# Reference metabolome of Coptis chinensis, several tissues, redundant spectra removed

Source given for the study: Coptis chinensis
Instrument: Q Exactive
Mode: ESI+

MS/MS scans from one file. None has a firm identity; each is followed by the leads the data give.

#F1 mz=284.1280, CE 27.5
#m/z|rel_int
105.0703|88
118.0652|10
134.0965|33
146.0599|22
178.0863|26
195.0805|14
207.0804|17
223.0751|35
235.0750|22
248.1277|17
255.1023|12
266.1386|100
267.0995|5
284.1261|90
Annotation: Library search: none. Formula: undetermined. By mass alone: 134.0965 C9H12N+, 118.0652 C8H8N+, 105.0703 C8H9+.

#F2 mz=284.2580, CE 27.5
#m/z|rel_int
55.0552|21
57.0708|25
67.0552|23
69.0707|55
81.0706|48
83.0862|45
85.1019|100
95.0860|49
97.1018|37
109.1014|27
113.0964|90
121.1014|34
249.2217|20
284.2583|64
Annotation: Tentative composition C17H34NO2+. The call may need more than this one scan.
Peak formulas, by exact mass: 55.0552 = C4H7+ | 57.0708 = C4H9+ | 67.0552 = C5H7+ | 69.0707 = C5H9+ | 81.0706 = C6H9+ | 83.0862 = C6H11+ | 85.1019 = C6H13+ | 95.0860 = C7H11+ | 97.1018 = C7H13+ | 109.1014 = C8H13+ | 113.0964 = C7H13O+ | 121.1014 = C9H13+ | 249.2217 = C17H29O+ | 284.2583 = C17H34NO2+ (precursor)

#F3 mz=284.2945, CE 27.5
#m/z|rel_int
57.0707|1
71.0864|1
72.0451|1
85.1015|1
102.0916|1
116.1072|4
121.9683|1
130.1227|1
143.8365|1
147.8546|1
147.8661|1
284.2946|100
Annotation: [M+H]+ of C18H37NO; probably N,N-dimethylhexadecanamide, CCCCCCCCCCCCCCCC(=O)N(C)C or a near isomer. Class: Fatty Acyls.
Ranked candidates for C18H37NO [M+H]+: N,N-dimethylhexadecanamide, CCCCCCCCCCCCCCCC(=O)N(C)C 72% | other 28%
Peak formulas, by exact mass: 57.0707 = C4H9+ | 71.0864 = C5H11+ | 72.0451 = C3H6NO+ | 85.1015 = C6H13+ | 102.0916 = C5H12NO+ | 116.1072 = C6H14NO+ | 130.1227 = C7H16NO+ | 284.2946 = C18H38NO+ (precursor)

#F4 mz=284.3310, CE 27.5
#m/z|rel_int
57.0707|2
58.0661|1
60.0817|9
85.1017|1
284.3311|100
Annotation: Tentative composition C19H42N+. The call may need more than this one scan.
Ranked candidates for C19H42N [M]+: cetrimonium, CCCCCCCCCCCCCCCC[N+](C)(C)C 56% | other 44%
Peak formulas, by exact mass: 57.0707 = C4H9+ | 58.0661 = C3H8N+ | 60.0817 = C3H10N+ | 85.1017 = C6H13+ | 284.3311 = C19H42N+ (precursor)

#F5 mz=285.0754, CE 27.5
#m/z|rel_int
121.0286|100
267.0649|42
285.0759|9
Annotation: C16H13O5+; most likely C16H12O5 as [M+H]+. No structure assigned.
Peak formulas, by exact mass: 121.0286 = C7H5O2+ | 267.0649 = C16H11O4+ | 285.0759 = C16H13O5+ (precursor)

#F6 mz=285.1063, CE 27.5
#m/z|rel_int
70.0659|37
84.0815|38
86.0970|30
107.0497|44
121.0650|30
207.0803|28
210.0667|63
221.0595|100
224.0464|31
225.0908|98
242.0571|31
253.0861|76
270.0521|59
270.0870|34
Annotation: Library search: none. Formula: undetermined. By mass alone: 121.0650 C8H9O+, 107.0497 C7H7O+, 86.0970 C5H12N+, 84.0815 C5H10N+. Possible markers: 86.0970 (leucine or isoleucine immonium), 84.0815 (lysine or pipecolate immonium).

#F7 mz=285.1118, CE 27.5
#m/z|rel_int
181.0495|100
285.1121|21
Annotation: [M+H]+ of C17H16O4; probably Flavokawain b, COc1cc(O)c(C(=O)C=Cc2ccccc2)c(OC)c1 or a near isomer. Class: Linear 1,3-diarylpropanoids.
Ranked candidates for C17H16O4 [M+H]+: Flavokawain b, COc1cc(O)c(C(=O)C=Cc2ccccc2)c(OC)c1 38% | 1-(4-hydroxy-2,6-dimethoxyphenyl)-3-phenylprop-2-en-1-one, COc1cc(O)cc(OC)c1C(=O)C=Cc1ccccc1 7% | other 55%
Peak formulas, by exact mass: 181.0495 = C9H9O4+ | 285.1121 = C17H17O4+ (precursor)

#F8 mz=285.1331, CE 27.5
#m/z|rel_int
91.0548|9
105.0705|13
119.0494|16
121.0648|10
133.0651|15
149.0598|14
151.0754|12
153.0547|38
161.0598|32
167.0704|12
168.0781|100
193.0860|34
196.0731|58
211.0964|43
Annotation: C14H21O6+; most likely C14H20O6 as [M+H]+. No structure assigned.
Peak formulas, by exact mass: 91.0548 = C7H7+ | 105.0705 = C8H9+ | 119.0494 = C8H7O+ | 121.0648 = C8H9O+ | 133.0651 = C9H9O+ | 149.0598 = C9H9O2+ | 151.0754 = C9H11O2+ | 153.0547 = C8H9O3+ | 167.0704 = C9H11O3+ | 168.0781 = C9H12O3+• | 193.0860 = C11H13O3+ | 196.0731 = C10H12O4+• | 211.0964 = C11H15O4+

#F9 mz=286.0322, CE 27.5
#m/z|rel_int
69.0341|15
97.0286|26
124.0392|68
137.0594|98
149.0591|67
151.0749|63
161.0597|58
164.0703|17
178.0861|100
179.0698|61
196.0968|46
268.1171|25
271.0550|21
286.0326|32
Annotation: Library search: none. Formula: undetermined. By mass alone: 124.0392 C6H6NO2+, 97.0286 C5H5O2+, 69.0341 C4H5O+.

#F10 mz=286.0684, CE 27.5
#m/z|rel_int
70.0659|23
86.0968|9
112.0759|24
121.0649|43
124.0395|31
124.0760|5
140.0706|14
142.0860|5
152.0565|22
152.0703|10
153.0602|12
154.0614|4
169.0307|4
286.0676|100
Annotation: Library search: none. Formula candidates: C8H17NO8P+, score 0.41. By mass alone: 140.0706 C7H10NO2+, 124.0760 C7H10NO+, 124.0395 C6H6NO2+, 121.0649 C8H9O+, 112.0759 C6H10NO+, 86.0968 C5H12N+. Possible markers: 86.0968 (leucine or isoleucine immonium).

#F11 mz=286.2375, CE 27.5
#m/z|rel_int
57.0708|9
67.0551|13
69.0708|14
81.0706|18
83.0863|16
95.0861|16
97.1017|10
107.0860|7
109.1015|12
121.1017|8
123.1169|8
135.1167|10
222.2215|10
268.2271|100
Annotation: [M+H]+ of C16H31NO3; a weak lead is Gly-C14:0, CCCCCCCCCCCCCC(=O)NCC(=O)O or something close to it.
Peak formulas, by exact mass: 57.0708 = C4H9+ | 67.0551 = C5H7+ | 69.0708 = C5H9+ | 81.0706 = C6H9+ | 83.0863 = C6H11+ | 95.0861 = C7H11+ | 97.1017 = C7H13+ | 107.0860 = C8H11+ | 109.1015 = C8H13+ | 121.1017 = C9H13+ | 123.1169 = C9H15+ | 135.1167 = C10H15+ | 222.2215 = C15H28N+ | 268.2271 = C16H30NO2+

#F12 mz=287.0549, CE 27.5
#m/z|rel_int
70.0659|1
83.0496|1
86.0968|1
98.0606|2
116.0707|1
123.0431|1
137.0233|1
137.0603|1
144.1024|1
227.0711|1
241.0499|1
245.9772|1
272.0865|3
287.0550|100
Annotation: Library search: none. Formula: undetermined. Mass differences fit CH2O2 to 241.0499. By mass alone: 137.0603 C8H9O2+, 116.0707 C5H10NO2+, 98.0606 C5H8NO+, 86.0968 C5H12N+, 83.0496 C5H7O+. Possible markers: 86.0968 (leucine or isoleucine immonium).

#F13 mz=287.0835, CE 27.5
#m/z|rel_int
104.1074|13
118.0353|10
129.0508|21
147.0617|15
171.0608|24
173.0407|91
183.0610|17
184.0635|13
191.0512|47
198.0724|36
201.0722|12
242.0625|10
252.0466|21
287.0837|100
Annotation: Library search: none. Formula: undetermined. Mass differences fit H2O + NH3 to 252.0466, CH3NO to 242.0625. By mass alone: 104.1074 C5H14NO+.

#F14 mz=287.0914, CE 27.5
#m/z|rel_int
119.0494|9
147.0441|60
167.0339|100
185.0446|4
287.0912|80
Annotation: [M+H]+ of C16H14O5, probably Sakuranetin, COc1cc(O)c2c(c1)OC(c1ccc(O)cc1)CC2=O. Class: Flavonoids.
Ranked candidates for C16H14O5 [M+H]+: Sakuranetin, COc1cc(O)c2c(c1)OC(c1ccc(O)cc1)CC2=O 74% | other 26%
Peak formulas, by exact mass: 119.0494 = C8H7O+ | 147.0441 = C9H7O2+ | 167.0339 = C8H7O4+ | 185.0446 = C8H9O5+ | 287.0912 = C16H15O5+ (precursor)

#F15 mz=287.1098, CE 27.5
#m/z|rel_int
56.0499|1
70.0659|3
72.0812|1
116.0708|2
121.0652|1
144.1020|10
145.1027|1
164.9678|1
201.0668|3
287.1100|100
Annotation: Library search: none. Formula: undetermined. By mass alone: 144.1020 C7H14NO2+, 121.0652 C8H9O+, 116.0708 C5H10NO2+, 72.0812 C4H10N+, 70.0659 C4H8N+, 56.0499 C3H6N+. Possible markers: 70.0659 (proline immonium).

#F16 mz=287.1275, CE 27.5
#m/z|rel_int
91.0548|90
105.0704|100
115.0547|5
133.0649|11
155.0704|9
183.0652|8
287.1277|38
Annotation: [M+H]+ of C17H18O4; a weak lead is 1-(2-hydroxy-4,6-dimethoxyphenyl)-3-phenylpropan-1-one, COc1cc(O)c(C(=O)CCc2ccccc2)c(OC)c1 or something close to it. Class: Linear 1,3-diarylpropanoids.
Ranked candidates for C17H18O4 [M+H]+: 1-(2-hydroxy-4,6-dimethoxyphenyl)-3-phenylpropan-1-one, COc1cc(O)c(C(=O)CCc2ccccc2)c(OC)c1 41% | other 59%
Peak formulas, by exact mass: 91.0548 = C7H7+ | 105.0704 = C8H9+ | 115.0547 = C9H7+ | 133.0649 = C9H9O+ | 155.0704 = C8H11O3+ | 183.0652 = C9H11O4+ | 287.1277 = C17H19O4+ (precursor)

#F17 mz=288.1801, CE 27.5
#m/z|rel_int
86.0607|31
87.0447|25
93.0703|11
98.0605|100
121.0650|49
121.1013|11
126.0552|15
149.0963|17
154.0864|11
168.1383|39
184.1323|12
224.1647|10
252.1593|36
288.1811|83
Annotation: C14H26NO5+; most likely C14H25NO5 as [M+H]+. No structure assigned.
Peak formulas, by exact mass: 86.0607 = C4H8NO+ | 87.0447 = C4H7O2+ | 93.0703 = C7H9+ | 98.0605 = C5H8NO+ | 121.0650 = C8H9O+ | 121.1013 = C9H13+ | 126.0552 = C6H8NO2+ | 149.0963 = C10H13O+ | 154.0864 = C8H12NO2+ | 168.1383 = C10H18NO+ | 224.1647 = C13H22NO2+ | 252.1593 = C14H22NO3+ | 288.1811 = C14H26NO5+ (precursor)

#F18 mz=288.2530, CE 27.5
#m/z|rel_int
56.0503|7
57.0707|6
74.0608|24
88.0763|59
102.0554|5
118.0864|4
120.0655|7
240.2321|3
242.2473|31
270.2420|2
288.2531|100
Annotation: C16H34NO3+; most likely C16H33NO3 as [M+H]+. No structure assigned. Class: Carboxylic acids and derivatives.
Ranked candidates for C16H33NO3 [M+H]+: 2-[dodecyl(2-hydroxyethyl)amino]acetic acid, CCCCCCCCCCCCN(CCO)CC(=O)O 25% | other 75%
Peak formulas, by exact mass: 56.0503 = C3H6N+ | 57.0707 = C4H9+ | 74.0608 = C3H8NO+ | 88.0763 = C4H10NO+ | 102.0554 = C4H8NO2+ | 118.0864 = C5H12NO2+ | 120.0655 = C4H10NO3+ | 240.2321 = C15H30NO+ | 242.2473 = C15H32NO+ | 270.2420 = C16H32NO2+ | 288.2531 = C16H34NO3+ (precursor)

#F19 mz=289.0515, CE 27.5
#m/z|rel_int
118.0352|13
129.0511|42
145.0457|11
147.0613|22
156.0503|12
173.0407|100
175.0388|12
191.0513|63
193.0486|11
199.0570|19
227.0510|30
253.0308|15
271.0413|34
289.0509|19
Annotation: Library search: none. Formula: undetermined. Mass differences fit H2O to 271.0413, 2 H2O to 253.0308.

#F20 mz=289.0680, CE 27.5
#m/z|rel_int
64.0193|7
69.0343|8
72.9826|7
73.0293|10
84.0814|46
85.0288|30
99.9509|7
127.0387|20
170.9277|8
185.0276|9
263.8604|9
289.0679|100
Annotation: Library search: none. Formula: undetermined. By mass alone: 85.0288 C4H5O2+, 84.0814 C5H10N+. Possible markers: 84.0814 (lysine or pipecolate immonium).

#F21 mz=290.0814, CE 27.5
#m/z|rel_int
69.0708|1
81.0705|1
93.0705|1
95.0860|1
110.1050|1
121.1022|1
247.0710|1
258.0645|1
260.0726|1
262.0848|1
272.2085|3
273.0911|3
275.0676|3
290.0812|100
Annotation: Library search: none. Formula: undetermined. By mass alone: 95.0860 C7H11+, 93.0705 C7H9+, 81.0705 C6H9+.

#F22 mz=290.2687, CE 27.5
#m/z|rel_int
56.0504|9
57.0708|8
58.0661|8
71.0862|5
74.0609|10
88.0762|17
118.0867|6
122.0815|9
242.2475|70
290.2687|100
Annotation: C16H36NO3+; most likely C16H35NO3 as [M+H]+. No structure assigned. Class: Organonitrogen compounds.
Ranked candidates for C16H35NO3 [M+H]+: N,N-bis(2-hydroxyethyl)dodecan-1-amine oxide, CCCCCCCCCCCC[N+]([O-])(CCO)CCO 49% | other 51%
Peak formulas, by exact mass: 56.0504 = C3H6N+ | 57.0708 = C4H9+ | 58.0661 = C3H8N+ | 71.0862 = C5H11+ | 74.0609 = C3H8NO+ | 88.0762 = C4H10NO+ | 118.0867 = C5H12NO2+ | 122.0815 = C4H12NO3+ | 242.2475 = C15H32NO+ | 290.2687 = C16H36NO3+ (precursor)

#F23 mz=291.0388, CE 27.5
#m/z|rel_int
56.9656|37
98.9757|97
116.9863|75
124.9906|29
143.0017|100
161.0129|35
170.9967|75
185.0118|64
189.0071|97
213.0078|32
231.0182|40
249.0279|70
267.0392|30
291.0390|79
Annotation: Probably not a sample metabolite as such: calcium adduct ion, CaC9H15O8+.

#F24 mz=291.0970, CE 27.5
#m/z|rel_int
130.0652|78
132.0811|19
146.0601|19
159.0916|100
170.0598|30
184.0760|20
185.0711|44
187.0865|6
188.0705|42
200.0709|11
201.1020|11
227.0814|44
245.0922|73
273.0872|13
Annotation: [M+H]+ of C14H14N2O5; best candidate, uncertain: Malonyltryptophan, O=C(O)CC(=O)NC(Cc1c[nH]c2ccccc12)C(=O)O. Class: Carboxylic acids and derivatives.
Ranked candidates for C14H14N2O5 [M+H]+: Malonyltryptophan, O=C(O)CC(=O)NC(Cc1c[nH]c2ccccc12)C(=O)O 68% | other 32%
Peak formulas, by exact mass: 130.0652 = C9H8N+ | 132.0811 = C9H10N+ | 146.0601 = C9H8NO+ | 159.0916 = C10H11N2+ | 170.0598 = C11H8NO+ | 184.0760 = C12H10NO+ | 185.0711 = C11H9N2O+ | 187.0865 = C11H11N2O+ | 188.0705 = C11H10NO2+ | 200.0709 = C12H10NO2+ | 201.1020 = C12H13N2O+ | 227.0814 = C13H11N2O2+ | 245.0922 = C13H13N2O3+ | 273.0872 = C14H13N2O4+

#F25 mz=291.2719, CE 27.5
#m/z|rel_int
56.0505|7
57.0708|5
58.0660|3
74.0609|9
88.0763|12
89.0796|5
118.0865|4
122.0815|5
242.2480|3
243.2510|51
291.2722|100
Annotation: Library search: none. Formula: undetermined. By mass alone: 88.0763 C4H10NO+.

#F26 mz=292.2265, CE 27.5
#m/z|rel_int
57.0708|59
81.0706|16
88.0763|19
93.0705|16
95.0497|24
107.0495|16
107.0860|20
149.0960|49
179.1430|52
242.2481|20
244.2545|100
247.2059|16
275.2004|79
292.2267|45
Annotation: Tentative composition C18H30NO2+.
Ranked candidates for C18H26O2 [M+NH4]+: Nandrolone, CC12CCC3C4CCC(=O)C=C4CCC3C1CCC2O 15% | other 85%
Peak formulas, by exact mass: 57.0708 = C4H9+ | 81.0706 = C6H9+ | 88.0763 = C4H10NO+ | 93.0705 = C7H9+ | 95.0497 = C6H7O+ | 107.0495 = C7H7O+ | 107.0860 = C8H11+ | 149.0960 = C10H13O+ | 179.1430 = C12H19O+ | 247.2059 = C17H27O+ | 275.2004 = C18H27O2+ | 292.2267 = C18H30NO2+ (precursor)

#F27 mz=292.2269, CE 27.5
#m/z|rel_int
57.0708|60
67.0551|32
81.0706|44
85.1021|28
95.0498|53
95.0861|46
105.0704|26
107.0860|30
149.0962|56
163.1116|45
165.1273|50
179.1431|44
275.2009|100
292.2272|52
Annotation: Tentative composition C18H30NO2+.
Peak formulas, by exact mass: 57.0708 = C4H9+ | 67.0551 = C5H7+ | 81.0706 = C6H9+ | 85.1021 = C6H13+ | 95.0498 = C6H7O+ | 95.0861 = C7H11+ | 105.0704 = C8H9+ | 107.0860 = C8H11+ | 149.0962 = C10H13O+ | 163.1116 = C11H15O+ | 165.1273 = C11H17O+ | 179.1431 = C12H19O+ | 275.2009 = C18H27O2+ | 292.2272 = C18H30NO2+ (precursor)

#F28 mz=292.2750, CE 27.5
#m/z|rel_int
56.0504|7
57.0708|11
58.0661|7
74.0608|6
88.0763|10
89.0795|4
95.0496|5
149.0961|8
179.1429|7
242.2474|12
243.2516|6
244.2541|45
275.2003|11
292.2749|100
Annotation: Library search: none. Formula: undetermined. By mass alone: 88.0763 C4H10NO+.

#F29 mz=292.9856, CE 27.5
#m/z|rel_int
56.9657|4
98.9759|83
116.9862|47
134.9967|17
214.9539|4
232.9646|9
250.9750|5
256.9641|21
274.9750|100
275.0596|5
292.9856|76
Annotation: Likely inorganic or metal-containing ion.
